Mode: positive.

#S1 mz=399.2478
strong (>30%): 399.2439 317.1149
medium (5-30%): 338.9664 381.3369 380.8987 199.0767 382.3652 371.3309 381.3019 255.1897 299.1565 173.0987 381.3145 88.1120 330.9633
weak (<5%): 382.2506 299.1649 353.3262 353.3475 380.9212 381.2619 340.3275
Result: Low-mass fragments fit 88.1120 C5H14N+. Formula: undetermined. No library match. Elutes at 751 s.

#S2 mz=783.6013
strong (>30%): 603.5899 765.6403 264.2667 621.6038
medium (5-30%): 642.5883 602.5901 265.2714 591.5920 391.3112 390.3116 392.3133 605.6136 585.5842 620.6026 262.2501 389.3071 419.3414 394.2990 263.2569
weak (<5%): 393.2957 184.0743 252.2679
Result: Best ion formula, uncertain: C44H84N2O7P+. Elutes at 459 s.
Assigned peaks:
m/z 184.0743 C12H10NO+
m/z 252.2679 C17H34N+
m/z 264.2667 C18H34N+
m/z 390.3116 C21H45NO3P+
m/z 392.3133 C24H42NO3+

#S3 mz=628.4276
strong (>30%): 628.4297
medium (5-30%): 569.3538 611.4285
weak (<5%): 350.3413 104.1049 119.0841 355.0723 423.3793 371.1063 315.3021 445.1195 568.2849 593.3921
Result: Probably LPC 24:1, C32H64NO7P, as [M+Na]+. (p = 0.78). Elutes at 271 s.
Assigned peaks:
m/z 119.0841 C9H11+
m/z 350.3413 C23H44NO+
m/z 569.3538 C29H55NaO7P+ loss of C3H9N
m/z 628.4297 C32H64NNaO7P+ (precursor)

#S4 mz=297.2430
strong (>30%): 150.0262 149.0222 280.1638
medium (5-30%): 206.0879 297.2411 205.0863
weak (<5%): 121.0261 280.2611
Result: Best ion formula, uncertain: C18H33O3+. This ion alone may not settle the call. Some main peaks are unassigned, so the spectrum may be mixed. Elutes at 94 s.

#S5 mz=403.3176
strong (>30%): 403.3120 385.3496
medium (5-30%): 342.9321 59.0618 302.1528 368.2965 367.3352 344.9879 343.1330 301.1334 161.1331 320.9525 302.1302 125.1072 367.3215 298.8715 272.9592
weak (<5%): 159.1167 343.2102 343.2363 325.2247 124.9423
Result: Low-mass fragments fit 161.1331 C12H17+, 159.1167 C12H15+, 125.1072 C7H13N2+. Formula: undetermined. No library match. Elutes at 691 s.

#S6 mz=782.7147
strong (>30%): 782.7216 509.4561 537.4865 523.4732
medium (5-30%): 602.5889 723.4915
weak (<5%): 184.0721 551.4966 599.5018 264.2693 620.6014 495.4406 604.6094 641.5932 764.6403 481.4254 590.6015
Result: Best ion formula, uncertain: C48H94NO6+. Elutes at 612 s.

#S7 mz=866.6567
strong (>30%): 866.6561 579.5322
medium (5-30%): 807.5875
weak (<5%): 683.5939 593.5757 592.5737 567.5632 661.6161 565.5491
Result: Probably PC 40:1, C48H94NO8P, as [M+Na]+. (p = 0.76). Elutes at 673 s.
Assigned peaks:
m/z 592.5737 C40H75NNa+
m/z 807.5875 C45H85NaO8P+ loss of C3H9N
m/z 866.6561 C48H94NNaO8P+ (precursor)

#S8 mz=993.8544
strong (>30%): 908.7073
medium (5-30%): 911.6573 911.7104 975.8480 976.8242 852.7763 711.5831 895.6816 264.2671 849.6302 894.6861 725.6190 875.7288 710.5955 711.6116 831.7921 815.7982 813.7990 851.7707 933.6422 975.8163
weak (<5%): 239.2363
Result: Best ion formula, uncertain: C60H114NO9+. What was isolated is the M+1 isotope of that ion. Elutes at 575 s.

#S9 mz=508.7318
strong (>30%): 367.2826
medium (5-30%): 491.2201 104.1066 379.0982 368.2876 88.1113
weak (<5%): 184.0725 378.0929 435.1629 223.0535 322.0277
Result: Low-mass fragments fit 104.1066 C5H14NO+, 88.1113 C5H14N+. Formula: undetermined. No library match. Elutes at 124 s.

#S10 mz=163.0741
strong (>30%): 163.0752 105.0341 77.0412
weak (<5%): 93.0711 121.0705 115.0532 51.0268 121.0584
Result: Best ion formula, uncertain: C10H11O2+. May be an in-source fragment. (p = 0.75). Elutes at 33 s.
Assigned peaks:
m/z 105.0341 C7H5O+ loss of C3H6O
m/z 163.0752 C10H11O2+ (precursor)

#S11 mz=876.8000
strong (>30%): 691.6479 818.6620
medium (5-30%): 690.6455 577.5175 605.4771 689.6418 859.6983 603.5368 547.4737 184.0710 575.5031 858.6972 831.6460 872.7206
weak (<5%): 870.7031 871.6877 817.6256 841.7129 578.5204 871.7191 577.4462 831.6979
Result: Best ion formula, uncertain: C55H106NO6+. Class: Glycerolipids. (p = 0.82). Elutes at 537 s.
Assigned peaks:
m/z 547.4737 C35H63O4+
m/z 575.5031 C37H67O4+
m/z 577.5175 C37H69O4+
m/z 603.5368 C39H71O4+
m/z 689.6418 C45H85O4+

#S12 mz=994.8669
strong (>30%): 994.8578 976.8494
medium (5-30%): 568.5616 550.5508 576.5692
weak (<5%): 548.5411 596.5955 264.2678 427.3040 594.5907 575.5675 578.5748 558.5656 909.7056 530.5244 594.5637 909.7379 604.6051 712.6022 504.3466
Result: Probably HexCer 54:2;O3, C60H115NO9, as [M+H]+. (p = 0.88). Elutes at 571 s.
Assigned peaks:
m/z 264.2678 C18H34N+
m/z 548.5411 C36H70NO2+
m/z 550.5508 C36H72NO2+
m/z 568.5616 C36H74NO3+
m/z 576.5692 C38H74NO2+
m/z 596.5955 C38H78NO3+
m/z 976.8494 C60H114NO8+ loss of H2O
m/z 994.8578 C60H116NO9+ (precursor)

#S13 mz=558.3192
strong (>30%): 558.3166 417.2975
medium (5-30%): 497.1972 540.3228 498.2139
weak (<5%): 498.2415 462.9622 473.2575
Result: Composition C28H49NO8P+; not identified further. Class: Glycerophospholipids. This scan alone may not settle the call. (p = 0.94). Elutes at 123 s.
Assigned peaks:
m/z 417.2975 C26H41O4+
m/z 558.3166 C28H49NO8P+ (precursor)

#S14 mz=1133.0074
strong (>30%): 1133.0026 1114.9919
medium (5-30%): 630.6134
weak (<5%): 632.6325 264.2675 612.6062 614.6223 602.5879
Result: Probably HexCer 64:3;O3, C70H133NO9, as [M+H]+. (p = 0.80). Elutes at 634 s.
Assigned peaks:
m/z 264.2675 C18H34N+
m/z 630.6134 C42H80NO2+
m/z 632.6325 C42H82NO2+
m/z 1114.9919 C70H132NO8+ loss of H2O
m/z 1133.0026 C70H134NO9+ (precursor)

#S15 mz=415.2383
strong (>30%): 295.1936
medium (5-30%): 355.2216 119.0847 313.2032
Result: Low-mass fragments fit 119.0847 C9H11+. Formula candidates: C24H35N2O2S+ (score 0.08, explains 100%). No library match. Elutes at 135 s.

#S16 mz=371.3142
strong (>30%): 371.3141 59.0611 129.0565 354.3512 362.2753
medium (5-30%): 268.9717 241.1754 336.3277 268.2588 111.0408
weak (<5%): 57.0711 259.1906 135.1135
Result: Composition C22H43O4+; not identified further. This scan alone may not settle the call. Elutes at 325 s.

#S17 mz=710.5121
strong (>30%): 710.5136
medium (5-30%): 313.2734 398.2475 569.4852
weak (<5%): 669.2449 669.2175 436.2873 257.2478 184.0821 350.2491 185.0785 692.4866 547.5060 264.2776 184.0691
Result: Best ion formula, uncertain: C40H73NO7P+. (p = 0.61). Elutes at 391 s.
Assigned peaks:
m/z 257.2478 C16H33O2+
m/z 313.2734 C19H37O3+
m/z 350.2491 C24H32NO+
m/z 710.5136 C40H73NO7P+ (precursor)

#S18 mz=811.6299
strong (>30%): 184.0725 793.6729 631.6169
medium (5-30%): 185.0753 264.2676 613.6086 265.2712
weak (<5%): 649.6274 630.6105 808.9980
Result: Best ion formula, uncertain: C46H88N2O7P+. (p = 0.65). Elutes at 400 s.
Assigned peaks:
m/z 184.0725 C5H15NO4P+
m/z 264.2676 C18H34N+
m/z 613.6086 C39H81O4+

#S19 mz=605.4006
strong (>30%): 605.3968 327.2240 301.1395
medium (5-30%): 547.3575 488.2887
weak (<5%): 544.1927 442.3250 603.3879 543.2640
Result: Best ion formula, uncertain: C30H62KO9+. This ion alone may not settle the call. Elutes at 149 s.

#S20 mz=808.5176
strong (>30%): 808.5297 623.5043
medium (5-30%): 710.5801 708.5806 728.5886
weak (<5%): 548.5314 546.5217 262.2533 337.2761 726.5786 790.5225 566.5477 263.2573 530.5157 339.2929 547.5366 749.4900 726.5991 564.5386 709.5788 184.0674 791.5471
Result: Composition C44H75NO10P+; not identified further. Elutes at 306 s.

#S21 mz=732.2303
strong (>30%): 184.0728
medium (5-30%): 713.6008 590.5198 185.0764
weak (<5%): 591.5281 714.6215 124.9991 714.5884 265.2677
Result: Formula candidates: C37H39N3O11P+ (score 0.10, explains 45%); C38H39ClN3O10+ (score 0.08, explains 45%). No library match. Elutes at 406 s.

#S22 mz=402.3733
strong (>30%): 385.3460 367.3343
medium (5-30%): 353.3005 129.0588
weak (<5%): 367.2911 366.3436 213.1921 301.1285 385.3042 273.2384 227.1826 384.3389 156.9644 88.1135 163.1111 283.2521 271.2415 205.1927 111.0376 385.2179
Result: Losses from the precursor: NH3 to 385.3460, H2O + NH3 to 367.3343. Formula candidates: C27H48NO+ (score 0.79, explains 44%). If right, neutral C27H47NO, [M+H]+. If C27H48NO+: peaks explained: 385.3460 C27H45O+, 367.3343 C27H43+. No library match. Elutes at 305 s.

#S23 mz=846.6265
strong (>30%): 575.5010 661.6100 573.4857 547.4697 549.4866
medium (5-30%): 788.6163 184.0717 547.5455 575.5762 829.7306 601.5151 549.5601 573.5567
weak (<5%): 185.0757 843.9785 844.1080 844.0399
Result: Ion C46H89NO10P+, likely [M+H]+ of C46H88NO10P; structure open. Class: Glycerophospholipids. (p = 0.87). Elutes at 676 s.
Assigned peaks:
m/z 184.0717 C5H15NO4P+
m/z 547.4697 C35H63O4+
m/z 547.5455 C37H71O2+
m/z 549.4866 C35H65O4+
m/z 549.5601 C37H73O2+
m/z 573.4857 C37H65O4+
m/z 573.5567 C39H73O2+
m/z 575.5010 C37H67O4+
m/z 575.5762 C39H75O2+
m/z 601.5151 C39H69O4+
m/z 661.6100 C43H81O4+
m/z 788.6163 C44H87NO8P+ loss of C2H2O2

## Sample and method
Organism or sample type: Mus musculus
Run details: treatment: control diet; strain: C57BL/6; time: 24 weeks of age; material: sciatic nerve
Data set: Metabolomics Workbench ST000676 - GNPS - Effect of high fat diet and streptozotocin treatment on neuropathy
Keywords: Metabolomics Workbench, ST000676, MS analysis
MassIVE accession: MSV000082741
